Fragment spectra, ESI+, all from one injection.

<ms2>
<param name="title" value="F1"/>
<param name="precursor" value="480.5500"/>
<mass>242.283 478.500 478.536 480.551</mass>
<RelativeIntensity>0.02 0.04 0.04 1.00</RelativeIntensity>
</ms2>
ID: Likely inorganic or metal-containing ion. (p = 0.80). Eluted at 670 s.

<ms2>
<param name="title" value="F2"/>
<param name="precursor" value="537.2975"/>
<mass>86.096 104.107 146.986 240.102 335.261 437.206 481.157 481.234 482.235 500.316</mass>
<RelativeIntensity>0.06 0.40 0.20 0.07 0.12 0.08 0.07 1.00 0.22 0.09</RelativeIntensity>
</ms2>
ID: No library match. No confident formula. Precursor loses C4H8 to 481.234. Fragments with one fitting formula: 104.107 C5H14NO+, 86.096 C5H12N+. Eluted at 393 s.

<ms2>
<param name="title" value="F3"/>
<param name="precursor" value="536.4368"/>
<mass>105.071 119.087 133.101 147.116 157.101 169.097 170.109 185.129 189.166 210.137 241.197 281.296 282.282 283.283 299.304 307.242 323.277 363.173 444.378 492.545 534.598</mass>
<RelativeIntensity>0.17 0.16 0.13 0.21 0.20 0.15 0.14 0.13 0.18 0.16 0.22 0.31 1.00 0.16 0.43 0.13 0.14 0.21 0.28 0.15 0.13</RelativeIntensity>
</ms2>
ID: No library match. No confident formula. Fragments with one fitting formula: 157.101 C12H13+, 133.101 C10H13+. Eluted at 639 s.

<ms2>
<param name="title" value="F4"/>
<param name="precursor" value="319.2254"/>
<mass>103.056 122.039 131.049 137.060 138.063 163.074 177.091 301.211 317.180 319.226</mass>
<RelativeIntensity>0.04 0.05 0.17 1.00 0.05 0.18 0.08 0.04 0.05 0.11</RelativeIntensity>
<annotation>"" "" "C9H7O+" "C8H9O2+" "" "" "C11H13O2+" "" "" "C20H31O3+ precursor"</annotation>
</ms2>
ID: C20H31O3+; most likely C20H30O3 as [M+H]+. No structure assigned. (p = 0.74). Eluted at 424 s.
Candidates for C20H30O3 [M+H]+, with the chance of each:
  12% 1-(4-hydroxy-3-methoxyphenyl)-11-methyldodec-9-en-3-one, COc1cc(CCC(=O)CCCCCC=CC(C)C)ccc1O
  6% 1-(4-hydroxy-3-methoxyphenyl)-11-methyldodec-8-en-3-one, COc1cc(CCC(=O)CCCCC=CCC(C)C)ccc1O
  6% 1-(4-hydroxy-3-methoxyphenyl)-10-methyldodec-8-en-3-one, CCC(C)C=CCCCCC(=O)CCc1ccc(O)c(OC)c1
  76% none of these

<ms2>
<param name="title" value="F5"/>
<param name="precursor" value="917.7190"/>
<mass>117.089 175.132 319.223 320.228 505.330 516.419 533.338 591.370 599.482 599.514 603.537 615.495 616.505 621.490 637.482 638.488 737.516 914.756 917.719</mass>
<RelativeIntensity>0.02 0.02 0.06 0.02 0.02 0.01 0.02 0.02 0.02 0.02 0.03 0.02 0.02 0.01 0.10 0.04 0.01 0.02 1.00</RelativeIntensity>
<annotation>"" "C9H19O3+" "" "" "C31H46NaO4+" "C33H56O4+•" "" "" "C40H64NaO2+" "" "C39H71O4+" "C37H68NaO5+" "" "C41H65O4+" "" "" "" "" "C57H98NaO7+ precursor"</annotation>
</ms2>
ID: Ion formula probably C57H98NaO7+. Eluted at 675 s.

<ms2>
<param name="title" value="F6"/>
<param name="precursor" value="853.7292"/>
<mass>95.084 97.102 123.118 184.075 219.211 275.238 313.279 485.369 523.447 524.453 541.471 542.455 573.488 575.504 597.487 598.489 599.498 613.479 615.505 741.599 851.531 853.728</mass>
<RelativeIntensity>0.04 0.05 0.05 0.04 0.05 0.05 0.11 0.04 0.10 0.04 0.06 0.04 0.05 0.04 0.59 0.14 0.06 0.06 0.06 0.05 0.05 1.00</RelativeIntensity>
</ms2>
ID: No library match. No confident formula. Fragments with one fitting formula: 123.118 C9H15+, 97.102 C7H13+. Eluted at 624 s.

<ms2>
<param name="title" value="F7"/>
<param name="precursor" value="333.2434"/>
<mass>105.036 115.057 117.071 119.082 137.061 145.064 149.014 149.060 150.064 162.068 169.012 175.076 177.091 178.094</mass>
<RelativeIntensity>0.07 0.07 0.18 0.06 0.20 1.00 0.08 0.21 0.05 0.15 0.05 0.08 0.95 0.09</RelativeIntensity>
<annotation>"" "" "" "" "C8H9O2+" "C10H9O+" "" "C9H9O2+" "" "C10H10O2+•" "" "C11H11O2+" "C11H13O2+" ""</annotation>
</ms2>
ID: [M+H-H2O]+ of C21H34O4; probably 10-Gingerol, CCCCCCCCCC(O)CC(=O)CCc1ccc(O)c(OC)c1 or a near isomer. Class: Phenols. (p = 0.72). Eluted at 440 s.
Candidates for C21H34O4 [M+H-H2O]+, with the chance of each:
  72% 10-Gingerol, CCCCCCCCCC(O)CC(=O)CCc1ccc(O)c(OC)c1
  28% none of these

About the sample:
Source given for the study: food metagenome
MS platform: maXis
Study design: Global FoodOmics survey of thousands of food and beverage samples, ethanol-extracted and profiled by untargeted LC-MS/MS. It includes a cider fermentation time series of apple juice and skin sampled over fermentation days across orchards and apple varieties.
Material: food
Method: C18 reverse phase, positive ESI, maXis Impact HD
Extract: ethanol-water
Project: GFOP - Food - Plate1-26;28
Tags: Food, Global FoodOmics, GFOP, Beverage
MassIVE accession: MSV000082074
